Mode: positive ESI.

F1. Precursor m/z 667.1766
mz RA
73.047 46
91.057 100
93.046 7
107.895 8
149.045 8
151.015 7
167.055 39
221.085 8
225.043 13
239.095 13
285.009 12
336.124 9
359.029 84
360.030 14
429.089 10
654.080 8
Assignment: Reads as siloxane background ion. Confidence 0.95. Observed at 4.6 min.

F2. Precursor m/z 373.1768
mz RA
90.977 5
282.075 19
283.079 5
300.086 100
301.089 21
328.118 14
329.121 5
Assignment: Losses from the precursor: C2H7N to 328.118. Formula candidates: C20H25N2O5+ (45% of fragment height). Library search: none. Observed at 3.7 min.

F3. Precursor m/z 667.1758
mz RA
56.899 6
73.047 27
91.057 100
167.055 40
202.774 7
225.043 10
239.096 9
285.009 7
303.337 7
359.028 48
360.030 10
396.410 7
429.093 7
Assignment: Reads as siloxane background ion. Confidence 0.95. Observed at 3.2 min.

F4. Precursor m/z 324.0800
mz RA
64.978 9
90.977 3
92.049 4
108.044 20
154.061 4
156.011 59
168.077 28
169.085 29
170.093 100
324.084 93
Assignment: Formula candidates: C17H14N3O2S+ (78% of fragment height). If right, neutral C17H13N3O2S, [M+H]+. Under C17H14N3O2S+: fragment formulas: 156.011 C6H6NO2S+, 108.044 C6H6NO+, 92.049 C6H6N+. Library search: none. Observed at 4.0 min.

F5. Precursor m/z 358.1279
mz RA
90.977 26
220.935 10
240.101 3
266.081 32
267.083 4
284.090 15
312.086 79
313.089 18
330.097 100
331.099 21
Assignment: C19H20NO6+; most likely C19H19NO6 as [M+H]+. No structure assigned. Confidence 0.87. Observed at 3.6 min.
Annotated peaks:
- 266.081 C16H12NO3+ (C3H8O3 lost)
- 312.086 C17H14NO5+ (C2H6O lost)
- 330.097 C17H16NO6+ (C2H4 lost)
Candidates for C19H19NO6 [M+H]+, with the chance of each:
- CCOC(=O)c1cn2c(cc1=O)-c1cc3c(cc1CC2)OCC(O)CO3: 10%
- not listed: 90%

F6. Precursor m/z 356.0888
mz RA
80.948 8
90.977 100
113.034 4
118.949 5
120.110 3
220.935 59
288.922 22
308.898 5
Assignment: Ion formula probably C17H19KNO5+. This ion alone may not settle the call. Some main peaks are unassigned, so the spectrum may be mixed. Observed at 3.6 min.

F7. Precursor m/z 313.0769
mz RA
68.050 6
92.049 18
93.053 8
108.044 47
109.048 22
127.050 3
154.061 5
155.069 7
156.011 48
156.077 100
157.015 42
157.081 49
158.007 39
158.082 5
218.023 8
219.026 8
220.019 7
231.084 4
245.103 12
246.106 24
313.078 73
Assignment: No formula scored well. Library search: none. Observed at 3.1 min.

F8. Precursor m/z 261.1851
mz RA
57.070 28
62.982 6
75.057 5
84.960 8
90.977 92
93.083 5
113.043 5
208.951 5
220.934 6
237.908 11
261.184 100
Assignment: Ion formula probably C17H25O2+. This spectrum alone may not be enough to confirm it. Observed at 4.3 min.

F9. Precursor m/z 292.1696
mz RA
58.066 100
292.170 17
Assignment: C20H22NO+; most likely C20H21NO as [M+H]+. No structure assigned. Confidence 0.85. Observed at 3.4 min.
Annotated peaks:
- 58.066 C3H8N+
- 292.170 C20H22NO+ precursor
Candidates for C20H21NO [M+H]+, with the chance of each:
- Cotriptyline, CN(C)CC(=O)C=C1c2ccccc2CCc2ccccc21: 31%
- not listed: 69%

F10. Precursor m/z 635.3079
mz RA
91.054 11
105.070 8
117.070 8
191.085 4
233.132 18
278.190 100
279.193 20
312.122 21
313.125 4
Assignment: Ion formula probably C34H43N4O8+. A better scan would help confirm this. Confidence 0.87. Observed at 3.7 min.
Annotated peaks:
- 91.054 C7H7+
- 105.070 C8H9+
- 117.070 C9H9+
- 233.132 C18H17+
- 278.190 C20H24N+
- 312.122 C18H18NO4+

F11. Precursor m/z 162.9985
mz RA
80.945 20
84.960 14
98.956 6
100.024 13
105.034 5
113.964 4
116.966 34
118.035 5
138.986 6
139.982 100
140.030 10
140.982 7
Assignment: Reads as inorganic or metal-containing ion. Confidence 0.80. Observed at 4.5 min.

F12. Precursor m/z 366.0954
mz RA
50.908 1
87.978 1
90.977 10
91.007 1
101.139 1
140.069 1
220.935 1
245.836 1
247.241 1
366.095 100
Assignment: Ion formula probably C18H17NNaO6+. This ion alone may not settle the call. Observed at 3.2 min.

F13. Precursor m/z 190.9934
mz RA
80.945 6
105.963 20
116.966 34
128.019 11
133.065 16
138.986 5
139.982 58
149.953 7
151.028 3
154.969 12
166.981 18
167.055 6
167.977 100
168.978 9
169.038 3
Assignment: Reads as inorganic or metal-containing ion. Confidence 0.80. Observed at 3.3 min.

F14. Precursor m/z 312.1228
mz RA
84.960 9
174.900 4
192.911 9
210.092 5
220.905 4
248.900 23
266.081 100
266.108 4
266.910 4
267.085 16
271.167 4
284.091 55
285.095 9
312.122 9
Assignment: C18H18NO4+; most likely C18H17NO4 as [M+H]+. No structure assigned. A better scan would help confirm this. Confidence 0.90. Observed at 4.5 min.
Annotated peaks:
- 210.092 C14H12NO+
- 266.081 C16H12NO3+ (C2H6O lost)
- 284.091 C16H14NO4+ (C2H4 lost)
- 312.122 C18H18NO4+ precursor

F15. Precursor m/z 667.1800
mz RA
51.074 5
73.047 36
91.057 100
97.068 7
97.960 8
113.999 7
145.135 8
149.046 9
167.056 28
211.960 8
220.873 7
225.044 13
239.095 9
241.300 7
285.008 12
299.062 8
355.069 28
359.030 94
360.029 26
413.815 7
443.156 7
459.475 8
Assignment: Reads as siloxane background ion. Confidence 0.95. Observed at 4.2 min.

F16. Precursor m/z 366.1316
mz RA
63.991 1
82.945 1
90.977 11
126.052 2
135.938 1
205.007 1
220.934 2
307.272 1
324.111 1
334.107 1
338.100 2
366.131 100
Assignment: Composition C19H21NNaO5+; not identified further. This ion alone may not settle the call. Observed at 4.2 min.

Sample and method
Instrument: Q Exactive
Preparation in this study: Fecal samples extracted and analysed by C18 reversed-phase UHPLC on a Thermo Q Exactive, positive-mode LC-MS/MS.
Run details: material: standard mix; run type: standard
Dataset: ONR MouseStudy
Tags: Sleep Disruption
